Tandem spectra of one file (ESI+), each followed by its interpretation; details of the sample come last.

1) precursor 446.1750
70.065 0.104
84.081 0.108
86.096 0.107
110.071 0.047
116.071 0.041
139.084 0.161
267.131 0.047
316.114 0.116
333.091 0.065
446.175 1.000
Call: Small ions: 116.071 C5H10NO2+, 86.096 C5H12N+, 84.081 C5H10N+, 70.065 C4H8N+. Possible markers: 86.096 (leucine or isoleucine immonium), 84.081 (lysine or pipecolate immonium), 70.065 (proline immonium). Formula: undetermined. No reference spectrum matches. Retention 3.2 min.

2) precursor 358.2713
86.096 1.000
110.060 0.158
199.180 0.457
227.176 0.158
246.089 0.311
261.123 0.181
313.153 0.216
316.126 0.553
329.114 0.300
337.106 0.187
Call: Likely formula C18H35N3O4 ([M+H]+, ion C18H36N3O4+). A better scan would help confirm this. Retention 3.2 min.
Candidates for C18H35N3O4 [M+H]+, with the chance of each: Leu-leu-leu, CC(C)CC(N)C(=O)NC(CC(C)C)C(=O)NC(CC(C)C)C(=O)O: 0.12; Ile-Ile-Ile, CCC(C)C(N)C(=O)NC(C(=O)NC(C(=O)O)C(C)CC)C(C)CC: 0.03; something else: 0.85
Peak formulas, by exact mass: 86.096: C5H12N+; 110.060: C6H8NO+; 199.180: C11H23N2O+; 227.176: C12H23N2O2+

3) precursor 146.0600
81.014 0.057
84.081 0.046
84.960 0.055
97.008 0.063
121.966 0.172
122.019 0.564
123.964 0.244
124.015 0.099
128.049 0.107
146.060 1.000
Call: Tentative composition C9H8NO+. Retention 3.2 min.

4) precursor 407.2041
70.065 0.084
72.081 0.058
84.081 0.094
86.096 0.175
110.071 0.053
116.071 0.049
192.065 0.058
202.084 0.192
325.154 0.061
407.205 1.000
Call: Small ions: 116.071 C5H10NO2+, 110.071 C5H8N3+, 86.096 C5H12N+, 84.081 C5H10N+, 72.081 C4H10N+, 70.065 C4H8N+. Possible markers: 110.071 (histidine immonium), 86.096 (leucine or isoleucine immonium), 84.081 (lysine or pipecolate immonium). Formula: undetermined. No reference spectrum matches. Retention 3.2 min.

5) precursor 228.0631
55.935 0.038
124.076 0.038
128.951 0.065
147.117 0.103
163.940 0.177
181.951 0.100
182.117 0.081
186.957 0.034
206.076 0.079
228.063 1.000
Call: Likely inorganic or metal-containing ion. A better scan would help confirm this. Retention 3.2 min.

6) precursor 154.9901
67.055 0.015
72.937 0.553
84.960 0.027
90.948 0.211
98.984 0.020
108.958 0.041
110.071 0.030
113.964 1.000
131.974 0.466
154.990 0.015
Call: Likely inorganic or metal-containing ion. Retention 3.2 min.

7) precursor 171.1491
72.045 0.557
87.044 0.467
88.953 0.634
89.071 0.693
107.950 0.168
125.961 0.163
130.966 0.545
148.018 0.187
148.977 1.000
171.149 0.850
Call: Likely formula C9H18N2O ([M+H]+, ion C9H19N2O+). Some main peaks are unassigned, so the spectrum may be mixed. Retention 3.2 min.

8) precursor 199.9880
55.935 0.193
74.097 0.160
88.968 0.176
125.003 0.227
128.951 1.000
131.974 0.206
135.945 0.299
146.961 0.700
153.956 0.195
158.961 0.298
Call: Likely inorganic or metal-containing ion. Retention 3.2 min.

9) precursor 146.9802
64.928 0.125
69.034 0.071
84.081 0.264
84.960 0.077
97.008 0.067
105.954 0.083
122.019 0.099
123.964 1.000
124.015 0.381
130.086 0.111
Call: Formula: undetermined. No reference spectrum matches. Retention 3.2 min.

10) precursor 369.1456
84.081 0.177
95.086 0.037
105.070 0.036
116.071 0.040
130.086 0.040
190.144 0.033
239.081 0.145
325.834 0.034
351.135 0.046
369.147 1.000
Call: Mass differences fit H2O to 351.135. Small ions: 130.086 C6H12NO2+, 116.071 C5H10NO2+, 105.070 C8H9+, 95.086 C7H11+, 84.081 C5H10N+. Possible markers: 84.081 (lysine or pipecolate immonium). Formula candidates: C20H21N2O5+, score 0.32. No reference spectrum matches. Retention 3.2 min.

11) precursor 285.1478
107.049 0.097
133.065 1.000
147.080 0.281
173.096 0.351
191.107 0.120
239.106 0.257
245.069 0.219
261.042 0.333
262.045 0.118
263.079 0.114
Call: Likely formula C18H20O3 ([M+H]+, ion C18H21O3+). Retention 3.3 min.
Candidates for C18H20O3 [M+H]+, with the chance of each: CC1c2cc(CCCO)ccc2OC1c1ccc(O)cc1: 0.16; CC(O)Cc1ccc2c(c1)C(C)C(c1ccc(O)cc1)O2: 0.10; something else: 0.74
Peak formulas, by exact mass: 107.049: C7H7O+; 133.065: C9H9O+; 147.080: C10H11O+; 173.096: C12H13O+; 191.107: C12H15O2+ (loss of C6H6O); 239.106: C16H15O2+ (loss of C2H6O)

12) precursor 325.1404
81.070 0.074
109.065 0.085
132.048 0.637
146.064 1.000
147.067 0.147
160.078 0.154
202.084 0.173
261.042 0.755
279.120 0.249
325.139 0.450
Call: Ion formula C18H22NaO4+; adduct and structure open. Another ion of the same compound would help confirm this. Some main peaks are unassigned, so the spectrum may be mixed. Retention 3.3 min.

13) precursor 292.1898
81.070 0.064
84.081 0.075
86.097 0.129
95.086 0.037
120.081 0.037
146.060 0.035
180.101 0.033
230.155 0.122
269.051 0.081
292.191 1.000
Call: Small ions: 120.081 C8H10N+, 95.086 C7H11+, 86.097 C5H12N+, 84.081 C5H10N+, 81.070 C6H9+. Possible markers: 120.081 (phenylalanine immonium), 86.097 (leucine or isoleucine immonium), 84.081 (lysine or pipecolate immonium). Formula: undetermined. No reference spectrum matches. Retention 3.3 min.

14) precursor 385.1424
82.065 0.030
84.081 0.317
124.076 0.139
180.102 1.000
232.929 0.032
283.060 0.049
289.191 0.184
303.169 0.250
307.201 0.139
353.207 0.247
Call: Small ions: 84.081 C5H10N+. Possible markers: 84.081 (lysine or pipecolate immonium). Formula candidates: C17H25N2O6S+, score 0.11. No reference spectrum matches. Retention 3.3 min.

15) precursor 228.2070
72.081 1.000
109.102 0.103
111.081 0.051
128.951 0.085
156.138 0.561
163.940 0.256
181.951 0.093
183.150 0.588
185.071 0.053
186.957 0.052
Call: Tentative composition C12H26N3O+. Retention 3.3 min.
Peak formulas, by exact mass: 72.081: C4H10N+; 109.102: C8H13+; 111.081: C7H11O+; 156.138: C9H18NO+ (loss of C3H8N2); 183.150: C10H19N2O+ (loss of C2H7N)

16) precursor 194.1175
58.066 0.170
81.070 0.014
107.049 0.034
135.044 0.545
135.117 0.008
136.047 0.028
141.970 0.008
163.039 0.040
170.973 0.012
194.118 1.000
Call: [M]+ of C11H16NO2; best candidate, uncertain: (4-carboxyphenyl)methyl-trimethylazanium, C[N+](C)(C)Cc1ccc(C(=O)O)cc1. Retention 3.3 min.
Candidates for C11H16NO2 [M]+, with the chance of each: (4-carboxyphenyl)methyl-trimethylazanium, C[N+](C)(C)Cc1ccc(C(=O)O)cc1: 0.57; (3-carboxyphenyl)methyl-trimethylazanium, C[N+](C)(C)Cc1cccc(C(=O)O)c1: 0.06; something else: 0.37
Peak formulas, by exact mass: 58.066: C3H8N+; 107.049: C7H7O+ (loss of C4H9NO); 135.044: C8H7O2+ (loss of C3H9N); 194.118: C11H16NO2+ precursor

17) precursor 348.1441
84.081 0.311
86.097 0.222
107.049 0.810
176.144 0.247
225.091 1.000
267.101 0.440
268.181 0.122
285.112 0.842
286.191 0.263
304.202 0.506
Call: Tentative composition C18H22NO6+. Retention 3.3 min.
Peak formulas, by exact mass: 107.049: C7H7O+; 176.144: C12H18N+; 225.091: C15H13O2+; 267.101: C17H15O3+ (loss of CH7NO3); 285.112: C17H17O4+ (loss of CH5NO2)

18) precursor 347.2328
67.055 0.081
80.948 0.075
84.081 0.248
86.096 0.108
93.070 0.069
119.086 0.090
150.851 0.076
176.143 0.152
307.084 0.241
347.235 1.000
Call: Tentative composition C20H31N2O3+. Retention 3.4 min.
Peak formulas, by exact mass: 67.055: C5H7+; 84.081: C5H10N+; 86.096: C5H12N+; 93.070: C7H9+; 119.086: C9H11+; 176.143: C12H18N+; 347.235: C20H31N2O3+ precursor

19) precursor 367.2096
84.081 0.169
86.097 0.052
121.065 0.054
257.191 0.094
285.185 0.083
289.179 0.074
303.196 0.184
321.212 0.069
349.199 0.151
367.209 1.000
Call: Mass differences fit H2O to 349.199. Small ions: 86.097 C5H12N+, 84.081 C5H10N+. Possible markers: 86.097 (leucine or isoleucine immonium), 84.081 (lysine or pipecolate immonium). Formula: undetermined. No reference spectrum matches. Retention 3.4 min.

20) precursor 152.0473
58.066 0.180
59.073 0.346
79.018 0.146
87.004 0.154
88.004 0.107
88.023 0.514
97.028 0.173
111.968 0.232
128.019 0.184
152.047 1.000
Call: Tentative composition C6H11KNO+. Another ion of the same compound would help confirm this. Retention 3.4 min.

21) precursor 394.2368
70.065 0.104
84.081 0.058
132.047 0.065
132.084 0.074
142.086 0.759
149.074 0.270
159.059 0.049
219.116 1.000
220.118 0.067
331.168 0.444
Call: Formula candidates: C25H32NO3+, score 0.59; C17H36N3O5S+, score 0.15. The first would be C25H31NO3 as [M+H]+. Assuming C25H32NO3+: fragments: 331.168 C23H23O2+, 219.116 C17H15+, 142.086 C7H12NO2+, 84.081 C5H10N+, 70.065 C4H8N+. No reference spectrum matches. Retention 3.4 min.

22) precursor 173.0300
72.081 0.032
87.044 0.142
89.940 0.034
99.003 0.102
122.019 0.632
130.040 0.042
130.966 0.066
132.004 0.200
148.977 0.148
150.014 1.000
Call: Likely inorganic or metal-containing ion. A better scan would help confirm this. Retention 3.4 min.

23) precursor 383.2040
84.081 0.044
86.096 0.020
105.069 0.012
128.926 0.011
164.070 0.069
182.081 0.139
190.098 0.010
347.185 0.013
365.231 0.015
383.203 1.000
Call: Small ions: 105.069 C8H9+, 86.096 C5H12N+, 84.081 C5H10N+. Possible markers: 84.081 (lysine or pipecolate immonium). Formula: undetermined. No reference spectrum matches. Retention 3.4 min.

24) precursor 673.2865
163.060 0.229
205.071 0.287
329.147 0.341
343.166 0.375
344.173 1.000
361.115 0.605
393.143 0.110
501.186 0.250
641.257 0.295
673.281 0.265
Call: Likely formula C34H42N4O9 ([M+Na]+, ion C34H42N4NaO9+). Another ion of the same compound would help confirm this. Retention 3.5 min.
Peak formulas, by exact mass: 344.173: C20H23N3NaO+; 641.257: C33H38N4NaO8+ (loss of CH4O); 673.281: C34H42N4NaO9+ precursor

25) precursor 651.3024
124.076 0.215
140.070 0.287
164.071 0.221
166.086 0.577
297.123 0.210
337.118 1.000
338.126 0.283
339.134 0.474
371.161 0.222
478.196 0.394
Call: Likely formula C34H42N4O9 ([M+H]+, ion C34H43N4O9+). Retention 3.5 min.
Peak formulas, by exact mass: 124.076: C7H10NO+; 140.070: C7H10NO2+; 164.071: C9H10NO2+; 166.086: C9H12NO2+; 297.123: C17H17N2O3+; 337.118: C19H17N2O4+; 338.126: C19H18N2O4+•; 339.134: C19H19N2O4+; 371.161: C20H23N2O5+; 478.196: C26H28N3O6+

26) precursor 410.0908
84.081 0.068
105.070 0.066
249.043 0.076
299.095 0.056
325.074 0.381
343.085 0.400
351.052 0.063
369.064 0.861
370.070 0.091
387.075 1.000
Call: Small ions: 105.070 C8H9+, 84.081 C5H10N+. Formula: undetermined. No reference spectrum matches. Retention 3.5 min.

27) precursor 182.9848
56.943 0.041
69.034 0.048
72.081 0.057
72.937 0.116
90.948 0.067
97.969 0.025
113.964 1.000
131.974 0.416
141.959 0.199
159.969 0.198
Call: Likely inorganic or metal-containing ion. Retention 3.5 min.

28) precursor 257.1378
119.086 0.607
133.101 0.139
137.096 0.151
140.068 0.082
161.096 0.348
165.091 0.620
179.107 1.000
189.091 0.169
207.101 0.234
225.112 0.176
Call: Likely formula C13H20O5 ([M+H]+, ion C13H21O5+). Retention 3.5 min.
Peak formulas, by exact mass: 119.086: C9H11+; 133.101: C10H13+; 137.096: C9H13O+; 161.096: C11H13O+ (loss of C2H8O4); 165.091: C10H13O2+ (loss of C3H8O3); 179.107: C11H15O2+ (loss of C2H6O3); 189.091: C12H13O2+ (loss of CH8O3); 207.101: C12H15O3+ (loss of CH6O2); 225.112: C12H17O4+ (loss of CH4O)

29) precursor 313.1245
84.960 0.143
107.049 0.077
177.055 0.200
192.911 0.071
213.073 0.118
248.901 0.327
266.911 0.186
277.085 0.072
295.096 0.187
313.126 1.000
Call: Formula: undetermined. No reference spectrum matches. Retention 3.5 min.

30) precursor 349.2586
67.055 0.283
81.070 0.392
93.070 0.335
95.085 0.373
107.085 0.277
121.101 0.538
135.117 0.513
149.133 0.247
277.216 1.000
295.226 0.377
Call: Mass differences fit 3 H2O to 295.226. Small ions: 149.133 C11H17+, 135.117 C10H15+, 121.101 C9H13+, 107.085 C8H11+, 95.085 C7H11+, 93.070 C7H9+, 81.070 C6H9+, 67.055 C5H7+. Formula: undetermined. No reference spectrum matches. Retention 3.5 min.

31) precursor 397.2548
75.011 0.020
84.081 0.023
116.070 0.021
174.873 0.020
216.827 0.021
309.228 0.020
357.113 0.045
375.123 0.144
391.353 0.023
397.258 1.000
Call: Small ions: 116.070 C5H10NO2+, 84.081 C5H10N+. Possible markers: 84.081 (lysine or pipecolate immonium). Formula: undetermined. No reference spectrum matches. Retention 3.5 min.

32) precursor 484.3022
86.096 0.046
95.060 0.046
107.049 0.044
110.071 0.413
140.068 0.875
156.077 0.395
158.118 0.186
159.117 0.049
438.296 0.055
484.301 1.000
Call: Likely formula C24H41N3O7 ([M+H]+, ion C24H42N3O7+). A better scan would help confirm this. Retention 3.5 min.
Peak formulas, by exact mass: 86.096: C5H12N+; 95.060: C5H7N2+; 107.049: C7H7O+; 110.071: C5H8N3+; 156.077: C6H10N3O2+; 158.118: C8H16NO2+; 159.117: C12H15+; 438.296: C23H40N3O5+ (loss of CH2O2); 484.301: C24H42N3O7+ precursor

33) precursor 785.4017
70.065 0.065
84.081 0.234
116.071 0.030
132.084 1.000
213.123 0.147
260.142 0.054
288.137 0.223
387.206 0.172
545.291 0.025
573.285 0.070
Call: Likely formula C38H56N8O8S ([M+H]+, ion C38H57N8O8S+). Retention 3.6 min.
Candidates for C38H56N8O8S [M+H]+, with the chance of each: CSCCC(C(=O)NC(CCC(N)=O)C(=O)NC(C(=O)NC(Cc1c[nH]c2ccccc12)C(=O)N1CCCC1C(=O)N1CCCC1C(=O)O)C(C)C)N(C)C (in silico): 0.10; something else: 0.90
Peak formulas, by exact mass: 70.065: C4H8N+; 84.081: C5H10N+; 132.084: C6H14NS+; 260.142: C11H22N3O2S+

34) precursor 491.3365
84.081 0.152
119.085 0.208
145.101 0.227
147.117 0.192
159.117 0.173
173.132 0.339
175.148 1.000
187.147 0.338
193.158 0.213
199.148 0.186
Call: Small ions: 173.132 C13H17+, 159.117 C12H15+, 147.117 C11H15+, 145.101 C11H13+, 119.085 C9H11+, 84.081 C5H10N+. Possible markers: 84.081 (lysine or pipecolate immonium). Formula: undetermined. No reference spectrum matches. Retention 3.6 min.

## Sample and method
Species: Mus musculus
Instrument: Q Exactive
Preparation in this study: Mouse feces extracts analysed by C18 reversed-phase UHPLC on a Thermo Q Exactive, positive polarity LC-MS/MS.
Genotype: Fpr1 knockout
Material: feces
Medium: normal chow diet
Project: SEED - Fpr1
